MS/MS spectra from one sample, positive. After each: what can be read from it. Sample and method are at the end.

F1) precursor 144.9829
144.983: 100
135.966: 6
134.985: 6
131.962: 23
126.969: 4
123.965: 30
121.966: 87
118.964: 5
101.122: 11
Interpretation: Reads as inorganic or metal-containing ion. Confidence 0.80. Elutes at 12.7 min.

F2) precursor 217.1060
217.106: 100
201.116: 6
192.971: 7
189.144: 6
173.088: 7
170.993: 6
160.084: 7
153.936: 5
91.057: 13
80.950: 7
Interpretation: Reads as inorganic or metal-containing ion. A better scan would help confirm this. Confidence 0.76. Elutes at 12.7 min.

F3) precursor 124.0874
124.088: 100 (precursor)
122.095: 1
116.973: 1
96.045: 1
84.057: 1 (C3H6N3+ (C3H4 lost))
83.061: 1 (C4H7N2+ (C2H3N lost))
80.049: 1 (C5H6N+ (CH4N2 lost))
Interpretation: Tentative composition C6H10N3+. Confidence 0.73. Elutes at 12.7 min.

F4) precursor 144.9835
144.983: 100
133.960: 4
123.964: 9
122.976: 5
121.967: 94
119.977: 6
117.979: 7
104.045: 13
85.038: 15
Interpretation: Tentative composition C5H2N2NaS+. A better scan would help confirm this. Elutes at 12.7 min.

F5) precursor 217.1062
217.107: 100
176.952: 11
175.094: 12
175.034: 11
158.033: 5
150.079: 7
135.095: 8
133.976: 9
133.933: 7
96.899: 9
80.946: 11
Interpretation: Reads as inorganic or metal-containing ion. A better scan would help confirm this. Confidence 0.76. Elutes at 12.7 min.

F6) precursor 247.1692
230.891: 6
222.990: 11
218.168: 10
206.140: 10 (C10H16N5+ (C2H3N lost))
201.981: 12
150.093: 9
135.969: 8
131.060: 10 (C8H7N2+)
124.086: 100 (C6H10N3+)
83.063: 12
80.946: 13
Interpretation: Tentative composition C12H19N6+. Confidence 0.88. Elutes at 12.7 min.

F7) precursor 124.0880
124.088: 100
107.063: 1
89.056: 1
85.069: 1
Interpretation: The ion is C6H10N3+. A better scan would help confirm this. Elutes at 12.8 min.

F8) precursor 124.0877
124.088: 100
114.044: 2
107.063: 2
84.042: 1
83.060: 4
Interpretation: Tentative composition C6H10N3+. Elutes at 12.8 min.

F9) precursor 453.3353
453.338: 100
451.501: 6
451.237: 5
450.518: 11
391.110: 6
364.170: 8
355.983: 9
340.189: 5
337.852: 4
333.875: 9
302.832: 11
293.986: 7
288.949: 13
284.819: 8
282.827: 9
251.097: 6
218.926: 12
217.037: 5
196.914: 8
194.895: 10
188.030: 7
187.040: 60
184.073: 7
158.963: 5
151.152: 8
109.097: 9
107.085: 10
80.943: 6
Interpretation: Tentative composition C30H45O3+. A better scan would help confirm this. Elutes at 12.8 min.

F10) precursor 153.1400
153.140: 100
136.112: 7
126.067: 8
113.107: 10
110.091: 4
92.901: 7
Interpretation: Tentative composition C9H17N2+. A better scan would help confirm this. Elutes at 12.9 min.

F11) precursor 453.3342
453.338: 100 (precursor)
451.513: 5
406.396: 3
381.316: 4 (C27H41O+ (C3H4O2 lost))
376.738: 6
323.015: 3
319.351: 5
313.953: 5
288.960: 6
286.966: 5
284.815: 5
251.963: 7
238.000: 3
237.105: 5
236.149: 4
226.958: 3
188.068: 5
188.045: 11
187.037: 58 (C11H7O3+)
185.890: 4
184.890: 4
184.073: 5
183.835: 5
Interpretation: Tentative composition C30H45O3+. A better scan would help confirm this. Confidence 0.70. Elutes at 12.9 min.

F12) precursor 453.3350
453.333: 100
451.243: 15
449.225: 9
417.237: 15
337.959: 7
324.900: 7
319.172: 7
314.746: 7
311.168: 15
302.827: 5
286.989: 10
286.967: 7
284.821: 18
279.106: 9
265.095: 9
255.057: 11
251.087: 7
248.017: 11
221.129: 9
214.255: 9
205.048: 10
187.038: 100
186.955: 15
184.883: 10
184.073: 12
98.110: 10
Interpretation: Tentative composition C30H45O3+. A better scan would help confirm this. Elutes at 12.9 min.

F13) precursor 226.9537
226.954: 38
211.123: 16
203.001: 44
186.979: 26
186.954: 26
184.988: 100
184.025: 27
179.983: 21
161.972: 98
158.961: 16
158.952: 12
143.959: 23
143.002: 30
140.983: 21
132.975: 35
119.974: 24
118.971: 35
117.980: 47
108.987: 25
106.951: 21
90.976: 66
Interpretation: Reads as inorganic or metal-containing ion. A better scan would help confirm this. Confidence 0.75. Elutes at 12.9 min.

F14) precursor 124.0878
124.088: 100 (precursor)
121.967: 1
80.049: 1 (C5H6N+ (CH4N2 lost))
Interpretation: Likely formula C6H9N3 ([M+H]+, ion C6H10N3+). A better scan would help confirm this. Confidence 0.86. Elutes at 12.9 min.
Possible structures for C6H9N3 [M+H]+ (probability): 2,5-dimethylpyrimidin-4-amine, Cc1ncc(C)c(N)n1, p=0.42; 3,3'-Iminobispropanenitrile, N#CCCNCCC#N, p=0.06; 2-(aminomethylidene)pyridin-1-amine, NC=C1C=CC=CN1N, p=0.03; other, p=0.49

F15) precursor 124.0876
124.088: 100 (precursor)
83.060: 2 (C4H7N2+ (C2H3N lost))
82.941: 1
Interpretation: Tentative composition C6H10N3+. A better scan would help confirm this. Confidence 0.88. Elutes at 13.0 min.

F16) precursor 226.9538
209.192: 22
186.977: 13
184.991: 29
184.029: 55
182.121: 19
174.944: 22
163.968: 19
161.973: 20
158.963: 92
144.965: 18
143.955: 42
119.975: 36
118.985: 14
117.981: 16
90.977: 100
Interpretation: Reads as inorganic or metal-containing ion. A better scan would help confirm this. Confidence 0.71. Elutes at 13.0 min.

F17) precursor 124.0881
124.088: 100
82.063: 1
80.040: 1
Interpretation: Tentative composition C6H10N3+. A better scan would help confirm this. Elutes at 13.1 min.

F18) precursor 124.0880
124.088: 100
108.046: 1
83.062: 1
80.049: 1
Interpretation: The ion is C6H10N3+. A better scan would help confirm this. Elutes at 13.1 min.

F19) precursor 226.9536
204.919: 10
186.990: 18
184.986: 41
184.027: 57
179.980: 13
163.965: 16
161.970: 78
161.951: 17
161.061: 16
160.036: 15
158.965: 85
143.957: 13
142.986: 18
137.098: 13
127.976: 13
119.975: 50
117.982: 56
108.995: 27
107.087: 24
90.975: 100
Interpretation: Reads as inorganic or metal-containing ion. A better scan would help confirm this. Confidence 0.74. Elutes at 13.1 min.

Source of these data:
Acquired on: maXis
Sample: run type: blank
Study: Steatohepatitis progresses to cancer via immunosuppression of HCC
